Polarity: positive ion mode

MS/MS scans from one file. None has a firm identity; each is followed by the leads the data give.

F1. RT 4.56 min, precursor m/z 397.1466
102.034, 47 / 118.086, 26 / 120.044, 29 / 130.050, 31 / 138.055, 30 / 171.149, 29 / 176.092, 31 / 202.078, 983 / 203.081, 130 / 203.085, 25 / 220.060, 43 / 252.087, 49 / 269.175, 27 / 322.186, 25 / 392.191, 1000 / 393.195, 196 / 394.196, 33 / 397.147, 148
Composition C17H26NaO9+; not identified further. This ion alone may not settle the call. Some main peaks are unassigned, so the spectrum may be mixed.

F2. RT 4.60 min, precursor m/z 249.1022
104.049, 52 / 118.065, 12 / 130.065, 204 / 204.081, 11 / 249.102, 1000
C16H13N2O+; most likely C16H12N2O as [M+H]+. No structure assigned.
Candidates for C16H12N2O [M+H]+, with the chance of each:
  2-phenyl-1,4-dihydropyrrolo[3,4-b]indol-3-one, O=C1c2[nH]c3ccccc3c2CN1c1ccccc1, p=0.07
  12a,13-dihydroindolo[2,1-c][1,4]benzodiazepin-6-one, O=C1c2ccccc2N=CC2Cc3ccccc3N12, p=0.05
  O=c1c2ccccc2nc2n1-c1ccccc1CC2, p=0.04
  something else, p=0.84
Peak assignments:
  104.049 C7H6N+
  118.065 C8H8N+
  130.065 C9H8N+
  204.081 C15H10N+ (CH3NO lost)
  249.102 C16H13N2O+ precursor

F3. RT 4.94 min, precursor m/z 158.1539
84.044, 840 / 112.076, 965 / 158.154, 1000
Composition C9H20NO+; not identified further. This scan alone may not settle the call.

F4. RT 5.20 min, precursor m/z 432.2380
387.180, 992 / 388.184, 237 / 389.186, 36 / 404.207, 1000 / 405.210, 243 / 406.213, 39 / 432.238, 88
Neutral losses: C2H4 to 404.207, C2H7N to 387.180. Tentative formulas, best first: C24H34NO6+ (score 0.46, explains 59%). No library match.

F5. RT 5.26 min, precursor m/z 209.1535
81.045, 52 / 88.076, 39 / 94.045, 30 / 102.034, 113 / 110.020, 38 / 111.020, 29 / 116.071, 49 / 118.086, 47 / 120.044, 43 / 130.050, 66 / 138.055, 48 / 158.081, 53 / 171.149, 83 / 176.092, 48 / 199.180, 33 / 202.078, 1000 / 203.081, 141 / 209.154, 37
No confident formula. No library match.

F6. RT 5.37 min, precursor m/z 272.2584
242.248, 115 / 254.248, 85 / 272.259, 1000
Composition C16H34NO2+; not identified further. This scan alone may not settle the call.
Peak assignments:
  242.248 C15H32NO+ (CH2O lost)
  254.248 C16H32NO+ (H2O lost)
  272.259 C16H34NO2+ precursor

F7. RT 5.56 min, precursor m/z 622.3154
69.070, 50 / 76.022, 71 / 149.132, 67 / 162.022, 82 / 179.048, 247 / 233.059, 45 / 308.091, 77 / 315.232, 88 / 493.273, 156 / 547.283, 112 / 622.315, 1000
Ion formula probably C31H48N3O8S+.
Peak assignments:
  69.070 C5H9+
  76.022 C2H6NS+
  149.132 C11H17+
  162.022 C5H8NO3S+
  315.232 C21H31O2+
  493.273 C26H41N2O5S+
  547.283 C29H43N2O6S+ (C2H5NO2 lost)
  622.315 C31H48N3O8S+ precursor

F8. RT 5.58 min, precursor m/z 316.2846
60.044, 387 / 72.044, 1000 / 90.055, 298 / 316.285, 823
C18H38NO3+; most likely C18H37NO3 as [M+H]+. No structure assigned.
Candidates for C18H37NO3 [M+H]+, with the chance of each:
  2-butyl-5-(hydroxymethyl)-1-nonylpyrrolidine-3,4-diol, CCCCCCCCCN1C(CO)C(O)C(O)C1CCCC, p=0.11
  2-(hydroxymethyl)-5-tridecylpyrrolidine-3,4-diol, CCCCCCCCCCCCCC1NC(CO)C(O)C1O, p=0.06
  something else, p=0.83
Peak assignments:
  60.044 C2H6NO+
  72.044 C3H6NO+
  90.055 C3H8NO2+
  316.285 C18H38NO3+ precursor

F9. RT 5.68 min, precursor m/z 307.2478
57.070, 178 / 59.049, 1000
C16H35O5+; most likely C16H34O5 as [M+H]+. No structure assigned.
Candidates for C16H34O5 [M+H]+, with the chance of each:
  CCCCOCC(C)OCC(C)OCC(C)OCC(C)O, p=0.30
  3-[3-[3-(3-butoxypropoxy)propoxy]propoxy]propan-1-ol, CCCCOCCCOCCCOCCCOCCCO, p=0.24
  2-[2-[2-(2-butoxypropoxy)propoxy]propoxy]propan-1-ol, CCCCOC(C)COC(C)COC(C)COC(C)CO, p=0.05
  something else, p=0.41
Peak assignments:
  57.070 C4H9+
  59.049 C3H7O+

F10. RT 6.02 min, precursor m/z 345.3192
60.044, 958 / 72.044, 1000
Composition C20H42NO3+; not identified further. What was isolated is the M+1 isotope of that ion.

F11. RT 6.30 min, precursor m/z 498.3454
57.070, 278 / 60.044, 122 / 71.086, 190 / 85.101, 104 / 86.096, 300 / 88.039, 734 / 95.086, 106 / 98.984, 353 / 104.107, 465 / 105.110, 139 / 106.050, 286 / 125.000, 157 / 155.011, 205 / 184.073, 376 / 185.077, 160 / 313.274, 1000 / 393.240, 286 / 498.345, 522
By mass alone: 106.050 C3H8NO3+, 104.107 C5H14NO+, 95.086 C7H11+, 88.039 C3H6NO2+, 86.096 C5H12N+, 85.101 C6H13+, 71.086 C5H11+, 60.044 C2H6NO+, 57.070 C4H9+. No confident formula. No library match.

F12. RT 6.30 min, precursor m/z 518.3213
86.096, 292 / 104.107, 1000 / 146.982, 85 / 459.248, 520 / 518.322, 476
Likely the lipid LPC 16:0 (C24H50NO7P, [M+Na]+).
Peak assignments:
  86.096 C5H12N+
  104.107 C5H14NO+
  146.982 C2H5NaO4P+
  459.248 C21H41NaO7P+ (C3H9N lost)
  518.322 C24H50NNaO7P+ precursor

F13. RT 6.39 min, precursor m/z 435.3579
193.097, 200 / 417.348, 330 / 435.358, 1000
Composition C26H47N2O3+; not identified further.
Peak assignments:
  193.097 C10H13N2O2+
  417.348 C26H45N2O2+ (H2O lost)
  435.358 C26H47N2O3+ precursor

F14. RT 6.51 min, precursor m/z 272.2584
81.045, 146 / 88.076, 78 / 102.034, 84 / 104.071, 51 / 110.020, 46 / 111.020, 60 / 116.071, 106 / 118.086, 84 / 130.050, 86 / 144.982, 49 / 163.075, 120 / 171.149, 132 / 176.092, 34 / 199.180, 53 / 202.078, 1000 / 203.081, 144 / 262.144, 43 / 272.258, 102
By mass alone: 118.086 C5H12NO2+, 116.071 C5H10NO2+, 104.071 C4H10NO2+, 88.076 C4H10NO+. No confident formula. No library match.

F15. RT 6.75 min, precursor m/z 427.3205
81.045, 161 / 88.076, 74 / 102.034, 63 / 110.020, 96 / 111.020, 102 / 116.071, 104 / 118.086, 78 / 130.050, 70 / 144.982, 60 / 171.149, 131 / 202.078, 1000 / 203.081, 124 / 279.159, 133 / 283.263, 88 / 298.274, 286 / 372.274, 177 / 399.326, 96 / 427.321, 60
By mass alone: 171.149 C9H19N2O+, 130.050 C5H8NO3+, 118.086 C5H12NO2+, 116.071 C5H10NO2+, 102.034 C7H4N+, 88.076 C4H10NO+, 81.045 C4H5N2+. No confident formula. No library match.

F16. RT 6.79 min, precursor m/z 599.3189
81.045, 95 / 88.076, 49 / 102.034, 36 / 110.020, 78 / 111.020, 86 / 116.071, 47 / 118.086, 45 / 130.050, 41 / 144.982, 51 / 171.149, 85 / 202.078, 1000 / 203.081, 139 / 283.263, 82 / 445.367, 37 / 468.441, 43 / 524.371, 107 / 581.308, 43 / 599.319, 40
By mass alone: 171.149 C9H19N2O+, 81.045 C4H5N2+. No confident formula. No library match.

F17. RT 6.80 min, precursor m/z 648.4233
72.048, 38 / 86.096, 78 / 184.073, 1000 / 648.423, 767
Ion formula probably C33H63NO9P+. Class: Glycerophospholipids.
Peak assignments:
  86.096 C5H12N+
  184.073 C5H15NO4P+
  648.423 C33H63NO9P+ precursor

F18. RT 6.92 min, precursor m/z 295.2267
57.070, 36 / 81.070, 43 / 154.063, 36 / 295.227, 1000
C18H31O3+; most likely C18H30O3 as [M+H]+. No structure assigned.
Peak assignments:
  57.070 C4H9+
  81.070 C6H9+
  154.063 C8H10O3+•
  295.227 C18H31O3+ precursor

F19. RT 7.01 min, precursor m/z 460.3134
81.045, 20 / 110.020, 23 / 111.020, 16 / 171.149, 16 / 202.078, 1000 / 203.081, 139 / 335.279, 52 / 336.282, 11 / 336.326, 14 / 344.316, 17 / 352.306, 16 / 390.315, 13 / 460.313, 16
Ion formula probably C28H43O5+. What was isolated is the M+1 isotope of that ion.

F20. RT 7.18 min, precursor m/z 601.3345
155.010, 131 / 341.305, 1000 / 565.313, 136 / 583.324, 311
Likely the lipid LPI 18:0 (C27H53O12P, [M+H]+).
Peak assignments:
  155.010 C3H8O5P+
  341.305 C21H41O3+
  565.313 C27H50O10P+ (2 H2O lost)
  583.324 C27H52O11P+ (H2O lost)

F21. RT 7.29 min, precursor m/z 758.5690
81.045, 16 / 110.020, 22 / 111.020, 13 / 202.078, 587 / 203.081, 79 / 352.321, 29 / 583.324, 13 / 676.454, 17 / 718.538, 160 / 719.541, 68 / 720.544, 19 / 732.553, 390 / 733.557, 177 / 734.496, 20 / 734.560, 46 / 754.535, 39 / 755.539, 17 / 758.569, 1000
Lipid PC 34:2 (C42H80NO8P, [M+H]+); chains and positions are not fixed. This scan alone may not settle the call.
Peak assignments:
  352.321 C22H42NO2+
  718.538 C39H77NO8P+ (C3H4 lost)
  732.553 C40H79NO8P+ (C2H2 lost)
  758.569 C42H81NO8P+ precursor

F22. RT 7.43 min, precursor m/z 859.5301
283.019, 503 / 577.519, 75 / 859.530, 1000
C43H81NaO13P+; most likely C43H81O13P as [M+Na]+. No structure assigned. Class: Glycerophospholipids.
Peak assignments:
  283.019 C6H13NaO9P+
  577.519 C37H69O4+
  859.530 C43H81NaO13P+ precursor

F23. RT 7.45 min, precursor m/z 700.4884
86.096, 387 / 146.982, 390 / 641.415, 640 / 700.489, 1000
C36H72NNaO8P+; most likely C36H72NO8P as [M+Na]+. No structure assigned.
Peak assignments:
  86.096 C5H12N+
  146.982 C2H5NaO4P+
  641.415 C33H63NaO8P+ (C3H9N lost)
  700.489 C36H72NNaO8P+ precursor

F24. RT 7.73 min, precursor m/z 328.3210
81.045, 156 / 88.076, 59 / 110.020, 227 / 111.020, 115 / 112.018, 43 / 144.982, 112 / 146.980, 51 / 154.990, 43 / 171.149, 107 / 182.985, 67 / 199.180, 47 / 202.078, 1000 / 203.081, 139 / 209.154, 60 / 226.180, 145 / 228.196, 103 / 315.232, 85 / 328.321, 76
By mass alone: 88.076 C4H10NO+, 81.045 C4H5N2+. No confident formula. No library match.

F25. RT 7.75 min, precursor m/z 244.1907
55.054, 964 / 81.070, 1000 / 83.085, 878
Composition C13H26NO3+; not identified further.
Peak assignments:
  55.054 C4H7+
  81.070 C6H9+
  83.085 C6H11+
